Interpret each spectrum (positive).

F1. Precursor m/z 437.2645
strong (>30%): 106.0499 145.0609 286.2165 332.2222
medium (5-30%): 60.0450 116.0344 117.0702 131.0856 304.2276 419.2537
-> Likely formula C23H36N2O6 ([M+H]+, ion C23H37N2O6+). (p = 0.82). Elutes at 10.3 min.
Peaks:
  419.2537 = C23H35N2O5+
  332.2222 = C20H30NO3+
  304.2276 = C19H30NO2+
  286.2165 = C19H28NO+
  145.0609 = C5H9N2O3+
  131.0856 = C10H11+
  117.0702 = C9H9+
  116.0344 = C4H6NO3+
  106.0499 = C3H8NO3+
  60.0450 = C2H6NO+
Chance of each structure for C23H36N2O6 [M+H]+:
  O=C(CC(O)CCCCCCCCCc1ccccc1)NCC(=O)NC(CO)C(=O)O (in silico) 0.11
  O=C(CCC(O)CCCCCCCCc1ccccc1)NCC(=O)NC(CO)C(=O)O (in silico) 0.03
  other 0.86

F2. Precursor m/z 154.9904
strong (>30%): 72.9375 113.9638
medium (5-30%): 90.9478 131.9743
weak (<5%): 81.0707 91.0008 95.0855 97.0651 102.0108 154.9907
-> Reads as inorganic or metal-containing ion. (p = 0.80). Elutes at 9.8 min.

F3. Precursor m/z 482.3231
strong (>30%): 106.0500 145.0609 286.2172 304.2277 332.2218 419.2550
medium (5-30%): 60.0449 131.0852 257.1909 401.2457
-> Tentative formulas, best first: C25H44N3O6+ 0.75. The first would be C25H43N3O6 as [M+H]+. If C25H44N3O6+: fragment formulas: 419.2550 C23H35N2O5+, 332.2218 C20H30NO3+, 304.2277 C19H30NO2+, 286.2172 C19H28NO+, 257.1909 C18H25O+, 145.0609 C5H9N2O3+, 131.0852 C10H11+, 106.0500 C3H8NO3+, 60.0449 C2H6NO+. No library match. Elutes at 10.3 min.

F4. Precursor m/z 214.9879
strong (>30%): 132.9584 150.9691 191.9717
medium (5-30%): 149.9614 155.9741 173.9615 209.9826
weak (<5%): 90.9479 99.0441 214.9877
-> Reads as inorganic or metal-containing ion. (p = 0.80). Elutes at 9.8 min.

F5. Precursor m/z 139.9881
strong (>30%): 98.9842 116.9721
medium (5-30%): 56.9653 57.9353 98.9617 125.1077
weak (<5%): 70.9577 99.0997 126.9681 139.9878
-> Reads as inorganic or metal-containing ion. (p = 0.80). Elutes at 9.1 min.

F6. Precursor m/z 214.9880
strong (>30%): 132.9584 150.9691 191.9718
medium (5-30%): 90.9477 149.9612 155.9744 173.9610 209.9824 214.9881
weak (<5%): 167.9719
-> Reads as inorganic or metal-containing ion. (p = 0.80). Elutes at 10.2 min.

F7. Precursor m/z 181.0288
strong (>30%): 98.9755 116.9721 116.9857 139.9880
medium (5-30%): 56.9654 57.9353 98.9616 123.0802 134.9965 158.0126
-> Reads as inorganic or metal-containing ion. (p = 0.80). Elutes at 9.0 min.

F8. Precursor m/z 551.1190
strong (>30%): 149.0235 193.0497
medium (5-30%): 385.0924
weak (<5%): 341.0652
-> [M+H]+ of C28H22O12, probably O=C(O)c1ccc(C(=O)OCCOC(=O)c2ccc(C(=O)OCCOC(=O)c3ccc(C(=O)O)cc3)cc2)cc1. Likely class: Carboxylic acids and derivatives. (p = 0.74). Elutes at 10.4 min.
Peaks:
  385.0924 = C20H17O8+
  193.0497 = C10H9O4+
  149.0235 = C8H5O3+
Chance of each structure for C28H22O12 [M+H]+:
  O=C(O)c1ccc(C(=O)OCCOC(=O)c2ccc(C(=O)OCCOC(=O)c3ccc(C(=O)O)cc3)cc2)cc1 0.74
  other 0.26

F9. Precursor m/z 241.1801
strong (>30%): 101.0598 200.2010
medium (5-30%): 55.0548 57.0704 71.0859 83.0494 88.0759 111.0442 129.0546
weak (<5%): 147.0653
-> The ion is C14H25O3+. Another ion of the same compound would help confirm this. Some main peaks are unassigned, so the spectrum may be mixed. Elutes at 10.8 min.

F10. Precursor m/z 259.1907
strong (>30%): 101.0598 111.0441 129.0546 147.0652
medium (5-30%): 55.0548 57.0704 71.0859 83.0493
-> [M+H]+ of C14H26O4; probably Mono(2-ethylhexyl) adipate, CCCCC(CC)COC(=O)CCCCC(=O)O or a near isomer. (p = 0.83). Elutes at 10.8 min.
Peaks:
  147.0652 = C6H11O4+
  129.0546 = C6H9O3+
  111.0441 = C6H7O2+
  101.0598 = C5H9O2+
  83.0493 = C5H7O+
  71.0859 = C5H11+
  57.0704 = C4H9+
  55.0548 = C4H7+
Chance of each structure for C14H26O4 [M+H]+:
  Mono(2-ethylhexyl) adipate, CCCCC(CC)COC(=O)CCCCC(=O)O 0.40
  Diisobutyl adipate, CC(C)COC(=O)CCCCC(=O)OCC(C)C 0.04
  other 0.56

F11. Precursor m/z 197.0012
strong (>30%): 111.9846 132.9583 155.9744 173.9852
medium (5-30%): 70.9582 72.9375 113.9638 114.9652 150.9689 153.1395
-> Reads as inorganic or metal-containing ion. (p = 0.80). Elutes at 9.4 min.

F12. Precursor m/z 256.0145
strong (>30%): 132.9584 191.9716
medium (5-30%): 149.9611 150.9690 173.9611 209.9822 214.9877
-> Reads as inorganic or metal-containing ion. (p = 0.80). Elutes at 9.0 min.

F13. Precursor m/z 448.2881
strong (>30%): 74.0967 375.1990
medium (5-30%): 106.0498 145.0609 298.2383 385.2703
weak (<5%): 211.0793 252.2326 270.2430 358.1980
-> Tentative formulas, best first: C26H42NO3S+ 0.51. The first would be C26H41NO3S as [M+H]+. If C26H42NO3S+: main product ions: 375.1990 C22H31O3S+, 298.2383 C17H32NO3+, 106.0498 C3H8NO3+, 74.0967 C4H12N+. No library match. Elutes at 10.6 min.

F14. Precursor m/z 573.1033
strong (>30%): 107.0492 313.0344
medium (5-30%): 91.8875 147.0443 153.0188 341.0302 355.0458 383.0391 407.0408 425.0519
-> Likely formula C30H20O12 ([M+H]+, ion C30H21O12+). (p = 0.85). Elutes at 10.3 min.
Peaks:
  425.0519 = C21H13O10+
  407.0408 = C21H11O9+
  383.0391 = C19H11O9+
  355.0458 = C18H11O8+
  341.0302 = C17H9O8+
  313.0344 = C16H9O7+
  153.0188 = C7H5O4+
  147.0443 = C9H7O2+
  107.0492 = C7H7O+

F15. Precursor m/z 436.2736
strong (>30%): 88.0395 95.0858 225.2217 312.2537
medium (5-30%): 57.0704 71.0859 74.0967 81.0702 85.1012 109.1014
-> Likely formula C21H41NO6S ([M+H]+, ion C21H42NO6S+). (p = 0.77). Elutes at 11.0 min.
Peaks:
  312.2537 = C18H34NO3+
  225.2217 = C15H29O+
  109.1014 = C8H13+
  95.0858 = C7H11+
  88.0395 = C3H6NO2+
  85.1012 = C6H13+
  81.0702 = C6H9+
  74.0967 = C4H12N+
  71.0859 = C5H11+
  57.0704 = C4H9+
Chance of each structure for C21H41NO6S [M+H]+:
  2-(octadecanoylamino)-3-sulfopropanoic acid, CCCCCCCCCCCCCCCCCC(=O)NC(CS(=O)(=O)O)C(=O)O 0.09
  CCCCCCCCCCCCCCC(=O)NC(CSOCC(O)CO)C(=O)O (in silico) 0.03
  other 0.88

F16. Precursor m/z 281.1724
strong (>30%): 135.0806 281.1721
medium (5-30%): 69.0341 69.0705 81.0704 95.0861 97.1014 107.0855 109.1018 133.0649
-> Ion formula probably C14H26NaO4+. A better scan would help confirm this. (p = 0.74). Elutes at 10.8 min.
Peaks:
  281.1721 = C14H26NaO4+ (precursor)
  135.0806 = C9H11O+
  133.0649 = C9H9O+
  109.1018 = C8H13+
  107.0855 = C8H11+
  97.1014 = C7H13+
  95.0861 = C7H11+
  81.0704 = C6H9+
  69.0705 = C5H9+
  69.0341 = C4H5O+

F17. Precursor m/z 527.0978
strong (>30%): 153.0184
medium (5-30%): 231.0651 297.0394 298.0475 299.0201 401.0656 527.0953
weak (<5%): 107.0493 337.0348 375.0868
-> Likely formula C29H18O10 ([M+H]+, ion C29H19O10+). (p = 0.85). Elutes at 9.0 min.
Peaks:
  527.0953 = C29H19O10+ (precursor)
  401.0656 = C23H13O7+
  298.0475 = C16H10O6+•
  297.0394 = C16H9O6+
  231.0651 = C13H11O4+
  153.0184 = C7H5O4+

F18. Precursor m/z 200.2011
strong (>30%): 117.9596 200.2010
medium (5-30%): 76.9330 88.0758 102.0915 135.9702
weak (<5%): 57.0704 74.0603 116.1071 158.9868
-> Likely formula C12H25NO ([M+H]+, ion C12H26NO+). Elutes at 10.8 min.

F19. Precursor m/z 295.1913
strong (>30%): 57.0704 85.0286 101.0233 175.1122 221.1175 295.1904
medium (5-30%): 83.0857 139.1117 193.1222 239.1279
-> Likely formula C17H26O4 ([M+H]+, ion C17H27O4+). (p = 0.88). Elutes at 10.2 min.
Peaks:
  295.1904 = C17H27O4+ (precursor)
  239.1279 = C13H19O4+
  221.1175 = C13H17O3+
  193.1222 = C12H17O2+
  175.1122 = C12H15O+
  139.1117 = C9H15O+
  101.0233 = C4H5O3+
  85.0286 = C4H5O2+
  83.0857 = C6H11+
  57.0704 = C4H9+

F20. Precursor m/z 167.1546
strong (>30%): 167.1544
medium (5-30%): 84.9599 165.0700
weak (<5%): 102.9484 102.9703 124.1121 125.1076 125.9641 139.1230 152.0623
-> Ion formula probably C10H19N2+. The call may need more than this one scan. Elutes at 9.5 min.

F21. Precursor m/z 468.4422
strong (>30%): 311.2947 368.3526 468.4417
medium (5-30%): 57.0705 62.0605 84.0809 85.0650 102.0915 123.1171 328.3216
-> [M+H]+ of C29H57NO3; probably CCCCCCCCCCCCCCCCCC(=O)OCCN1C(C)(C)CC(O)CC1(C)C or a near isomer. (p = 0.72). Elutes at 10.8 min.
Peaks:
  468.4417 = C29H58NO3+ (precursor)
  368.3526 = C23H46NO2+
  328.3216 = C20H42NO2+
  311.2947 = C20H39O2+
  123.1171 = C9H15+
  102.0915 = C5H12NO+
  85.0650 = C5H9O+
  84.0809 = C5H10N+
  62.0605 = C2H8NO+
  57.0705 = C4H9+
Chance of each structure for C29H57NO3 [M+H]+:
  CCCCCCCCCCCCCCCCCC(=O)OCCN1C(C)(C)CC(O)CC1(C)C 0.72
  other 0.28

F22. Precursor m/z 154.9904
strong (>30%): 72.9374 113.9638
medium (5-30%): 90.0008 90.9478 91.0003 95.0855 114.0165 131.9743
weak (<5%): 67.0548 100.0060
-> Reads as inorganic or metal-containing ion. (p = 0.80). Elutes at 10.5 min.

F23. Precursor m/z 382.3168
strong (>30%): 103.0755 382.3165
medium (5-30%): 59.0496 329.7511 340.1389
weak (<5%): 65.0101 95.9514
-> Formula: undetermined. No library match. Elutes at 10.3 min.

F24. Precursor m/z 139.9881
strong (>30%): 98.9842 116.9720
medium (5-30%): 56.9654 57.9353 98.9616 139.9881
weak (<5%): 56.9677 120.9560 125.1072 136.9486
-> Reads as inorganic or metal-containing ion. (p = 0.80). Elutes at 9.8 min.

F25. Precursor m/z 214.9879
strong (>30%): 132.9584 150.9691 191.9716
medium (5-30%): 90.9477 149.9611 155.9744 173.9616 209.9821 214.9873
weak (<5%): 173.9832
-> Reads as inorganic or metal-containing ion. (p = 0.80). Elutes at 9.1 min.

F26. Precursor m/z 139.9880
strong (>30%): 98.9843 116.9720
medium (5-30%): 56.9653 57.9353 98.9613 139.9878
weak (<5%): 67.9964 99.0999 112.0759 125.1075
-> Reads as inorganic or metal-containing ion. (p = 0.80). Elutes at 10.4 min.

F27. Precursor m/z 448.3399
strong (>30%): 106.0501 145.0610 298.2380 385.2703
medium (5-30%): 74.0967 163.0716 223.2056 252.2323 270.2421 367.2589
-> Formula: undetermined. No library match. Elutes at 10.7 min.

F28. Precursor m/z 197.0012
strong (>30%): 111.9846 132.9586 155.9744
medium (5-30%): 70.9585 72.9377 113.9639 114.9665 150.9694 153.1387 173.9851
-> Reads as inorganic or metal-containing ion. (p = 0.80). Elutes at 10.1 min.

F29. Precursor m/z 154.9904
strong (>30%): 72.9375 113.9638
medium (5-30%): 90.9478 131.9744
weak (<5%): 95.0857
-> Reads as inorganic or metal-containing ion. (p = 0.80). Elutes at 9.2 min.

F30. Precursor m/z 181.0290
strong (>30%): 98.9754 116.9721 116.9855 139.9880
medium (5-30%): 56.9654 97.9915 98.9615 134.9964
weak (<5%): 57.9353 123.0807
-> Reads as inorganic or metal-containing ion. (p = 0.80). Elutes at 9.6 min.

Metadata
Sample origin: Bacteroides cellulosilyticus
Mass spectrometer: Q Exactive
Setting: anaerobic
Material: bacterial culture
Method: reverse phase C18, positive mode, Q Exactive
Extract: methanol-water 4:1
Time: 120 h
Medium: PBS 1x enriched with chemical compounds
Title: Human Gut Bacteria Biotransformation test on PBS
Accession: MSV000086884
